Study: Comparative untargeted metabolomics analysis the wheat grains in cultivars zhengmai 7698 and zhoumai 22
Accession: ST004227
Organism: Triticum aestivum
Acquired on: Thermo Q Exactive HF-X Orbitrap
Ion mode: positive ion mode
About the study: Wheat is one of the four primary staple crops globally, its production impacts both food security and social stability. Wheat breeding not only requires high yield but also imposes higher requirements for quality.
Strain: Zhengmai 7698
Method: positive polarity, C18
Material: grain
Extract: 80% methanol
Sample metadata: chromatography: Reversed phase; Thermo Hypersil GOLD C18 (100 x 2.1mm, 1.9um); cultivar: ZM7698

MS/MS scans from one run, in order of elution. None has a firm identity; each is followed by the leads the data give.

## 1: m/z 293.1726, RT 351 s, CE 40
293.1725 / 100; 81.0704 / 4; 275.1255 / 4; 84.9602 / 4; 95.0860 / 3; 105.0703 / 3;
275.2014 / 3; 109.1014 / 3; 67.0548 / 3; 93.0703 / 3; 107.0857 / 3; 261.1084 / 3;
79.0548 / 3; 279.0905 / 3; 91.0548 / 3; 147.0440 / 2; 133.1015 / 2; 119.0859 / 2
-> Ion C15H26NaO4+, likely [M+Na]+ of C15H26O4; structure open. A better scan would help confirm this. Confidence 0.70. The spectrum may be mixed.
Peak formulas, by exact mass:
- 67.0548: C5H7+
- 79.0548: C6H7+
- 81.0704: C6H9+
- 91.0548: C7H7+
- 93.0703: C7H9+
- 95.0860: C7H11+
- 105.0703: C8H9+
- 107.0857: C8H11+
- 109.1014: C8H13+
- 119.0859: C9H11+
- 133.1015: C10H13+
- 293.1725: C15H26NaO4+ (precursor)

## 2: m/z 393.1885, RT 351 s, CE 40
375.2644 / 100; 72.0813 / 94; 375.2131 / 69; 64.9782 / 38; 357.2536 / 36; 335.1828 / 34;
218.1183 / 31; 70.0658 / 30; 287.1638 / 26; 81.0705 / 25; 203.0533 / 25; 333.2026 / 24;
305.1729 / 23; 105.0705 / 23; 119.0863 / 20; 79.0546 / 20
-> Low-mass fragments fit 119.0863 C9H11+, 105.0705 C8H9+, 81.0705 C6H9+, 79.0546 C6H7+, 72.0813 C4H10N+, 70.0658 C4H8N+. Possible markers: 70.0658 (proline immonium). The spectrum may be mixed.

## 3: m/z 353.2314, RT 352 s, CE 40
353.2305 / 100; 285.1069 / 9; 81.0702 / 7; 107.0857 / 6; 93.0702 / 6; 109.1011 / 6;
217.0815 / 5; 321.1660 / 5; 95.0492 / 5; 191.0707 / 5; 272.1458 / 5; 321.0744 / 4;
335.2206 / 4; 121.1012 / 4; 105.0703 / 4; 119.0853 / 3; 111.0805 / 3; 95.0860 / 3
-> Losses from the precursor: H2O to 335.2206. Low-mass fragments fit 121.1012 C9H13+, 119.0853 C9H11+, 109.1011 C8H13+, 107.0857 C8H11+, 105.0703 C8H9+, 95.0860 C7H11+, 93.0702 C7H9+, 81.0702 C6H9+. The spectrum may be mixed.

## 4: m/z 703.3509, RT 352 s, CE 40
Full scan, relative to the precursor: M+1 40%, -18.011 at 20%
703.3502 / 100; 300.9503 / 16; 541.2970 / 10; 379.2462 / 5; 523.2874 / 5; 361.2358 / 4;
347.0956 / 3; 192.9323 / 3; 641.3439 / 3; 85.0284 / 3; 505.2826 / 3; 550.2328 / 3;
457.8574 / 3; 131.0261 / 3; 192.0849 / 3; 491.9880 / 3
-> Losses from the precursor: C6H10O5 to 541.2970, C6H12O6 to 523.2874, C12H20O10 to 379.2462. Low-mass fragments fit 85.0284 C4H5O2+.

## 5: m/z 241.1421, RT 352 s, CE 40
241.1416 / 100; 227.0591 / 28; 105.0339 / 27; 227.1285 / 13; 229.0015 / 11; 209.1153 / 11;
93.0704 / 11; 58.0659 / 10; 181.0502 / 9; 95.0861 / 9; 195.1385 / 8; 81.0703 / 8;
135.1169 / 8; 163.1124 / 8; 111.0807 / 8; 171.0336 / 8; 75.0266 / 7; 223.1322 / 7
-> Losses from the precursor: CH4O to 209.1153. Low-mass fragments fit 163.1124 C11H15O+, 135.1169 C10H15+, 111.0807 C7H11O+, 95.0861 C7H11+, 93.0704 C7H9+, 81.0703 C6H9+, 58.0659 C3H8N+. The spectrum may be mixed.

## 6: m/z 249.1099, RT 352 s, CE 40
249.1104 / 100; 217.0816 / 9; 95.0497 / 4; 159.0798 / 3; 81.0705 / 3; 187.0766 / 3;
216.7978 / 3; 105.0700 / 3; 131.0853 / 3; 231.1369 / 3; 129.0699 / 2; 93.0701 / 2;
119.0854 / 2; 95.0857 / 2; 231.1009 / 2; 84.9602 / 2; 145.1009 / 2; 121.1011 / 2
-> Tentative composition C12H18NaO4+. Confidence 0.57. The spectrum may be mixed.
Peak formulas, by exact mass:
- 81.0705: C6H9+
- 93.0701: C7H9+
- 95.0497: C6H7O+
- 95.0857: C7H11+
- 105.0700: C8H9+
- 119.0854: C9H11+
- 121.1011: C9H13+
- 129.0699: C10H9+
- 131.0853: C10H11+
- 145.1009: C11H13+
- 159.0798: C11H11O+ (CH7NaO3 lost)
- 249.1104: C12H18NaO4+ (precursor)

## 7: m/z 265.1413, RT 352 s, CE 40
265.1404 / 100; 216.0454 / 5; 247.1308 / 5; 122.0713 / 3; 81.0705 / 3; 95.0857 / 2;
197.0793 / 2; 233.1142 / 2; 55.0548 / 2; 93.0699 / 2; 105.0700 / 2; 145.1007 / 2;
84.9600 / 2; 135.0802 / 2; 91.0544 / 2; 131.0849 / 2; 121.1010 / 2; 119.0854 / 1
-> Ion C13H22NaO4+, likely [M+Na]+ of C13H22O4; structure open. Confidence 0.92. The spectrum may be mixed.
Peak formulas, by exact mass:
- 55.0548: C4H7+
- 81.0705: C6H9+
- 91.0544: C7H7+
- 93.0699: C7H9+
- 95.0857: C7H11+
- 105.0700: C8H9+
- 119.0854: C9H11+
- 121.1010: C9H13+
- 131.0849: C10H11+
- 135.0802: C9H11O+
- 145.1007: C11H13+
- 197.0793: C8H14NaO4+ (C5H8 lost)
- 233.1142: C12H18NaO3+ (CH4O lost)
- 247.1308: C13H20NaO3+ (H2O lost)
- 265.1404: C13H22NaO4+ (precursor)

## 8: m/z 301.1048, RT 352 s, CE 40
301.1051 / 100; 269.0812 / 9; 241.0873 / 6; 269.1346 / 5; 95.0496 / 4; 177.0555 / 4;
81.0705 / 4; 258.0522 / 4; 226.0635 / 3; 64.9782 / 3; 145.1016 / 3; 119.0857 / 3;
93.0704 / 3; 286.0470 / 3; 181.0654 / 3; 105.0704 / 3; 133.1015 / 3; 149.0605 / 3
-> Tentative composition C15H18NaO5+. A better scan would help confirm this. Confidence 0.81. The spectrum may be mixed.
Peak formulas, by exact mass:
- 81.0705: C6H9+
- 93.0704: C7H9+
- 95.0496: C6H7O+
- 105.0704: C8H9+
- 119.0857: C9H11+
- 133.1015: C10H13+
- 145.1016: C11H13+
- 149.0605: C9H9O2+
- 177.0555: C10H9O3+
- 181.0654: C13H9O+
- 241.0873: C15H13O3+ (H5NaO2 lost)
- 301.1051: C15H18NaO5+ (precursor)

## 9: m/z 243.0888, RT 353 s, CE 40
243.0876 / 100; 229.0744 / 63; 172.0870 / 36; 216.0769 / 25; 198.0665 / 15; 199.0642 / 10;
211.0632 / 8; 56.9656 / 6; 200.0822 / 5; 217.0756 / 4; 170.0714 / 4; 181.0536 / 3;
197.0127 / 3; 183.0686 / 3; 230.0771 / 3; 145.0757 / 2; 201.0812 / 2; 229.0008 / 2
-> The ion is C12H11N4O2+. A better scan would help confirm this. The spectrum may be mixed.

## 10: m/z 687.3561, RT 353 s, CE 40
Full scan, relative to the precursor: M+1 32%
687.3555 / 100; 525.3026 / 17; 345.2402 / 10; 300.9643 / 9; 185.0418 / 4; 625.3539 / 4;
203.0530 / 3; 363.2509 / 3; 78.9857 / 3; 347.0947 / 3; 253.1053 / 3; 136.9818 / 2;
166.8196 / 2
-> Ion C32H56NaO14+, likely [M+Na]+ of C32H56O14; structure open. Confidence 0.89.
Peak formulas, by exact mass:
- 185.0418: C6H10NaO5+
- 203.0530: C6H12NaO6+
- 253.1053: C11H18NaO5+
- 300.9643: C4H6NaO14+
- 345.2402: C20H34NaO3+
- 347.0947: C12H20NaO10+
- 363.2509: C20H36NaO4+
- 525.3026: C26H46NaO9+
- 687.3555: C32H56NaO14+ (precursor)

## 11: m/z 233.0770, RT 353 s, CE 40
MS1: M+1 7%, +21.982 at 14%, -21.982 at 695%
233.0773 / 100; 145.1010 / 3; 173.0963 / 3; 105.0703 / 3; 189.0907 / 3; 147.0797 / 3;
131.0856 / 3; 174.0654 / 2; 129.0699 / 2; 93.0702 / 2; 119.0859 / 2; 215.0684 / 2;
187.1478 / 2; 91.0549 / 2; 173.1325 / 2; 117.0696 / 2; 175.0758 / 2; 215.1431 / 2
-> Low-mass fragments fit 131.0856 C10H11+, 119.0859 C9H11+, 117.0696 C9H9+, 105.0703 C8H9+, 93.0702 C7H9+, 91.0549 C7H7+. Possible markers: 91.0549 (benzyl or tropylium).

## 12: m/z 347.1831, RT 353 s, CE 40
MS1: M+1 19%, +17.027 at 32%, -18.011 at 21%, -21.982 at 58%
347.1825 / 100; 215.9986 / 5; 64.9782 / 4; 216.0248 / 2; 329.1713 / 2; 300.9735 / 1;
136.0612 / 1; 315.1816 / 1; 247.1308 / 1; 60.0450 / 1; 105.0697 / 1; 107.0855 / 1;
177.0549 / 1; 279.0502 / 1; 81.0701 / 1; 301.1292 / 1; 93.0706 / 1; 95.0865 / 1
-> Tentative composition C18H28NaO5+. This ion alone may not settle the call.

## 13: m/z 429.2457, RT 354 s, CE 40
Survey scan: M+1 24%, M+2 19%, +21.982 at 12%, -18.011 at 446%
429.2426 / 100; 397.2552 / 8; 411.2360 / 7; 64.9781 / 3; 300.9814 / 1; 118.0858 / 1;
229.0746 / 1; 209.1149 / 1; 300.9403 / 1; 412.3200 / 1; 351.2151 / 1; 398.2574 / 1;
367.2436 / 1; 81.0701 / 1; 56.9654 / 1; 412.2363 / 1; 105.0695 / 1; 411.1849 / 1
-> Losses from the precursor: H2O to 411.2360. Low-mass fragments fit 118.0858 C5H12NO2+, 105.0695 C8H9+, 81.0701 C6H9+.

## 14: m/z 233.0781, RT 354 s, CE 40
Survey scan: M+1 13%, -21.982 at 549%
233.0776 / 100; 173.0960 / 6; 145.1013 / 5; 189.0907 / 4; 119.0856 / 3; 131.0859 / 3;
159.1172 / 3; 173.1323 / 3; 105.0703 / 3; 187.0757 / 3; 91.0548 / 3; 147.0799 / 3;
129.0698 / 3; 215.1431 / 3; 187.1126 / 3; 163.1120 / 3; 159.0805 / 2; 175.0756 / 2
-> Ion C11H14NaO4+, likely [M+Na]+ of C11H14O4; structure open. A better scan would help confirm this. Confidence 0.72.
Peak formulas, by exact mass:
- 91.0548: C7H7+
- 105.0703: C8H9+
- 119.0856: C9H11+
- 129.0698: C10H9+
- 131.0859: C10H11+
- 147.0799: C10H11O+ (CH3NaO3 lost)
- 159.0805: C11H11O+ (H3NaO3 lost)
- 175.0756: C11H11O2+ (H3NaO2 lost)
- 233.0776: C11H14NaO4+ (precursor)

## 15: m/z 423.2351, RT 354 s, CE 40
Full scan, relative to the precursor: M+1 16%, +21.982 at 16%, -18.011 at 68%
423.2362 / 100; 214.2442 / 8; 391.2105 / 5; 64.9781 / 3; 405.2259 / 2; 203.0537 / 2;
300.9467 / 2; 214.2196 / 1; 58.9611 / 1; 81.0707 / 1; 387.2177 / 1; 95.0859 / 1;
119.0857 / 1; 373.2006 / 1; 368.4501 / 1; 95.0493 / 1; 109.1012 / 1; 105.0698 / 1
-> Tentative composition C21H36NaO7+.

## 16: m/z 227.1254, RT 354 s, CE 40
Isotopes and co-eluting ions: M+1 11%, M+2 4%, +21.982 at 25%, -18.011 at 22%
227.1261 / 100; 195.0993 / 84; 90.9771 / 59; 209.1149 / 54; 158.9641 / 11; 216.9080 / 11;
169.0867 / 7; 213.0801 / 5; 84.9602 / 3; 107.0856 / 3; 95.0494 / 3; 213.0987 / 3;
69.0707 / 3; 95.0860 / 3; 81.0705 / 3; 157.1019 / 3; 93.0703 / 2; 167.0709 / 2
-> Ion C10H20NaO4+, likely [M+Na]+ of C10H20O4; structure open. Confidence 0.80.
Peak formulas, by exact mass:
- 195.0993: C9H16NaO3+ (CH4O lost)
- 209.1149: C10H18NaO3+ (H2O lost)
- 227.1261: C10H20NaO4+ (precursor)

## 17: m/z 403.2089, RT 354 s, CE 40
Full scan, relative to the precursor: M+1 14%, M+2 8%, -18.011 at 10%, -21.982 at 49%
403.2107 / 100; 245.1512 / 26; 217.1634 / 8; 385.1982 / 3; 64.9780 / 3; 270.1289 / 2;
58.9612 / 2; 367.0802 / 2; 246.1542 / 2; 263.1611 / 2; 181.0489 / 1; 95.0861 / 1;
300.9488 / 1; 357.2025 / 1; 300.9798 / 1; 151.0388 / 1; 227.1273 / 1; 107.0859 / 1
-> Tentative composition C21H32NaO6+. A better scan would help confirm this. Confidence 0.69.
Peak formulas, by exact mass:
- 95.0861: C7H11+
- 107.0859: C8H11+
- 151.0388: C8H7O3+
- 227.1273: C12H19O4+
- 245.1512: C14H22NaO2+
- 263.1611: C14H24NaO3+
- 385.1982: C21H30NaO5+ (H2O lost)
- 403.2107: C21H32NaO6+ (precursor)

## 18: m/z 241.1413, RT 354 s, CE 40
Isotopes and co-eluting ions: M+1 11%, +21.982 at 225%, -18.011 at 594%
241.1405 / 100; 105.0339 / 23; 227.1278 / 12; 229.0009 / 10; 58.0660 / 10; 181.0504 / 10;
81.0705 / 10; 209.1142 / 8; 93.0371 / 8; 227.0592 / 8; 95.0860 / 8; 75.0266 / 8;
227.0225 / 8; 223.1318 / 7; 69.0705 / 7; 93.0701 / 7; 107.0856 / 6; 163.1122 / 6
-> Losses from the precursor: H2O to 223.1318. Low-mass fragments fit 69.0705 C5H9+, 58.0660 C3H8N+.

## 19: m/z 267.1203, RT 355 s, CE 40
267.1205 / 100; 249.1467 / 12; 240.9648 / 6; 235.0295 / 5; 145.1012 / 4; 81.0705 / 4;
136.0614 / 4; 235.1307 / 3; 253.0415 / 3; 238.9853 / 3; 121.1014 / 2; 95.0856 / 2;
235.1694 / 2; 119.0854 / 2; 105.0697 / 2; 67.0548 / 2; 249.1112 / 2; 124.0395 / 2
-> Ion C12H20NaO5+, likely [M+Na]+ of C12H20O5; structure open. The spectrum may be mixed.

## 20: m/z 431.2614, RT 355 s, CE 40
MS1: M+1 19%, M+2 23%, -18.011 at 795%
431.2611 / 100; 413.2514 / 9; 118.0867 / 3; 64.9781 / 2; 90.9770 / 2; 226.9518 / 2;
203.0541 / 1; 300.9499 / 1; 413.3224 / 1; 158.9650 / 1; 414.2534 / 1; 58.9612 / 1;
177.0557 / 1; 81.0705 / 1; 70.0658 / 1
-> Tentative composition C20H40NaO8+. This ion alone may not settle the call.

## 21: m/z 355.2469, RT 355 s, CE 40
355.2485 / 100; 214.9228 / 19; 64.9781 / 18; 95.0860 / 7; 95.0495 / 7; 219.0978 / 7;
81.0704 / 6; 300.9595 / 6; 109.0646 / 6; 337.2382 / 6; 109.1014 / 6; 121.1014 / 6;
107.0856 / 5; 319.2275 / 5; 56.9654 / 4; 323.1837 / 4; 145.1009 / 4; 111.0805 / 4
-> Tentative composition C20H35O5+. Confidence 0.72. The spectrum may be mixed.
Peak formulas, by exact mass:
- 81.0704: C6H9+
- 95.0495: C6H7O+
- 95.0860: C7H11+
- 107.0856: C8H11+
- 109.0646: C7H9O+
- 109.1014: C8H13+
- 111.0805: C7H11O+
- 121.1014: C9H13+
- 145.1009: C11H13+
- 319.2275: C20H31O3+ (2 H2O lost)
- 337.2382: C20H33O4+ (H2O lost)
- 355.2485: C20H35O5+ (precursor)

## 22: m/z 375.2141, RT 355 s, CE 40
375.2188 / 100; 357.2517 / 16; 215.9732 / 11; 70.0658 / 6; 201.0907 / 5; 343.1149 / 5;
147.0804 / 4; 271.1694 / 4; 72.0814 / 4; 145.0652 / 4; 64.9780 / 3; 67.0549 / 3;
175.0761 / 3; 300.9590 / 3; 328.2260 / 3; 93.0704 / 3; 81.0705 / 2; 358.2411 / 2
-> Low-mass fragments fit 93.0704 C7H9+, 81.0705 C6H9+, 72.0814 C4H10N+, 70.0658 C4H8N+, 67.0549 C5H7+. Possible markers: 70.0658 (proline immonium). The spectrum may be mixed.

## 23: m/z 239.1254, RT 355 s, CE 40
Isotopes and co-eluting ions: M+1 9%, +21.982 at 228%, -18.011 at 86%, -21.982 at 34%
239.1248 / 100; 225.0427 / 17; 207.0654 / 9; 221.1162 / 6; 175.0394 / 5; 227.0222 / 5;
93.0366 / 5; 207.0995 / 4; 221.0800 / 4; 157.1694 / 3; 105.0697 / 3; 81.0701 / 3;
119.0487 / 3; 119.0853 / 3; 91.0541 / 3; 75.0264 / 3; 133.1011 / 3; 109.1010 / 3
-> Tentative composition C11H20NaO4+. A better scan would help confirm this.

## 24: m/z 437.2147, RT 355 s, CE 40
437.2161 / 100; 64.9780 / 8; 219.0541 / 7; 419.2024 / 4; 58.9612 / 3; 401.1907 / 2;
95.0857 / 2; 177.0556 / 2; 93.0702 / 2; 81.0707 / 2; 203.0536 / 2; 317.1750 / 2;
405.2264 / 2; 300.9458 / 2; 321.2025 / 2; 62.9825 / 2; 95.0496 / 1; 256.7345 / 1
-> The ion is C21H34NaO8+. A better scan would help confirm this. The spectrum may be mixed.

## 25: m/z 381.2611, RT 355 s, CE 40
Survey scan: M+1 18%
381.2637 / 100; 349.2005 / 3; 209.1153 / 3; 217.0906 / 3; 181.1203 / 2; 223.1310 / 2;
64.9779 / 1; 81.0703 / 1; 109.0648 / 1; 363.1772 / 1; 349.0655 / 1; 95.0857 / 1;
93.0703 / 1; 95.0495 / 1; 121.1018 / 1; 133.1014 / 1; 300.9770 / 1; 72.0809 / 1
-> The ion is C20H38NaO5+. This ion alone may not settle the call. Confidence 0.96.
Peak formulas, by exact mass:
- 81.0703: C6H9+
- 93.0703: C7H9+
- 95.0495: C6H7O+
- 95.0857: C7H11+
- 109.0648: C7H9O+
- 121.1018: C9H13+
- 133.1014: C10H13+
- 181.1203: C9H18NaO2+
- 209.1153: C10H18NaO3+
- 223.1310: C11H20NaO3+
- 381.2637: C20H38NaO5+ (precursor)
